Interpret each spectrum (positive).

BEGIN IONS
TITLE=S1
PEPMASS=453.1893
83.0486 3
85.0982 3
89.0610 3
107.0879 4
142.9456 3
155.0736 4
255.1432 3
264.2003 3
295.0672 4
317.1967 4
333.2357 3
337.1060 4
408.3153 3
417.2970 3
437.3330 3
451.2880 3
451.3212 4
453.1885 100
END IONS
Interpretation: Best ion formula, uncertain: C24H30NaO7+. A better scan would help confirm this. Retention 5.9 min.

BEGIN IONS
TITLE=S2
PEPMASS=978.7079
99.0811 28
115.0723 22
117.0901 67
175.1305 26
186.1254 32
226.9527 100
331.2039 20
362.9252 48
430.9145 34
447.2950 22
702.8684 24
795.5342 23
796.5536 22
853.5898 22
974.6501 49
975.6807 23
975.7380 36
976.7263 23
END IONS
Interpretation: Low-mass fragments fit 99.0811 C6H11O+. Retention 10.1 min.

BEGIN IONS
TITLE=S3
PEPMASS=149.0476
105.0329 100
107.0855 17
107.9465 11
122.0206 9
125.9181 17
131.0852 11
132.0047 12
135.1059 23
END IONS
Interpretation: No annotation. Retention 12.9 min.

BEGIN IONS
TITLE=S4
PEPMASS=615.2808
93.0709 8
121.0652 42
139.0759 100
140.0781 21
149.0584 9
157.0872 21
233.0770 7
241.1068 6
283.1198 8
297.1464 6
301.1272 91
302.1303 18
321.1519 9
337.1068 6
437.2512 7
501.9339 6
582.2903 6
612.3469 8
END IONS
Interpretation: Low-mass fragments fit 139.0759 C8H11O2+, 121.0652 C8H9O+. Retention 3.6 min.

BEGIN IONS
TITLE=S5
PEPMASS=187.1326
81.0673 6
90.9486 6
97.0639 7 C6H9O+
107.9488 8
119.9496 10
119.9745 7
123.0824 12
127.0779 11
135.9871 9
141.0899 100 C8H13O2+
142.0919 7
145.1044 13
167.0650 8
170.9928 8
176.0273 7
181.1303 8
181.9525 16
187.1338 16 C10H19O3+ precursor
END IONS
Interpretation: Best ion formula, uncertain: C10H19O3+. Another ion of the same compound would help confirm this. Confidence 0.64. Retention 2.6 min.

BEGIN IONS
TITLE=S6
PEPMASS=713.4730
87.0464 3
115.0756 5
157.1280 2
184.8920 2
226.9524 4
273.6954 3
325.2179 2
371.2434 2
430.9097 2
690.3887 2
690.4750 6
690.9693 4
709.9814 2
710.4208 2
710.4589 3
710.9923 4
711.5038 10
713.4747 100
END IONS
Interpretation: Low-mass fragments fit 115.0756 C6H11O2+. Retention 8.3 min.

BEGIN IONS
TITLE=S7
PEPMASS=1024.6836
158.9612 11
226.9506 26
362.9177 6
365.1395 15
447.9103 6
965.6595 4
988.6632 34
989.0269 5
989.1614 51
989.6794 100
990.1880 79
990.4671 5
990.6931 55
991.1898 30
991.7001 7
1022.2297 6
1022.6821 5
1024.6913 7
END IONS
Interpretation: Losses from the precursor: H2S to 990.6931, 2 H2O to 988.6632. Retention 10.0 min.

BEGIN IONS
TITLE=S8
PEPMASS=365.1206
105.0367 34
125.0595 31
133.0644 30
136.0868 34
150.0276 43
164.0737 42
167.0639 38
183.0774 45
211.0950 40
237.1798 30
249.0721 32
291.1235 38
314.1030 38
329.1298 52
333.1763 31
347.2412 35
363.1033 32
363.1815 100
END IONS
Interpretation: Best ion formula, uncertain: C16H22NaO8+. Retention 3.9 min.

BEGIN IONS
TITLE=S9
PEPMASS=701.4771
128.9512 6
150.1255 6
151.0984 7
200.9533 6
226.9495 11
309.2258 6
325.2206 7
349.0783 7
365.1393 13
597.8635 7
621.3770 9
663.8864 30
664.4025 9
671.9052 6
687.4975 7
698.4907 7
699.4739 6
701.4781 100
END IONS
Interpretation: Best ion formula, uncertain: C36H70NaO11+. A better scan would help confirm this. Retention 7.6 min.

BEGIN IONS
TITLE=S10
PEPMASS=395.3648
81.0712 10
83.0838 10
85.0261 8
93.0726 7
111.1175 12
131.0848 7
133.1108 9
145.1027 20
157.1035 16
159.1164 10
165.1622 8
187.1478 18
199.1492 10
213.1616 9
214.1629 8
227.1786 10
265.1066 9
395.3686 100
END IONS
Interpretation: The ion is C29H47+. A better scan would help confirm this. Retention 7.1 min.

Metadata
Sample origin: Homo sapiens
Instrument: maXis
Material: feces
Project: Danone fermentation study
Keywords: fecal, fermentation, fermented foods
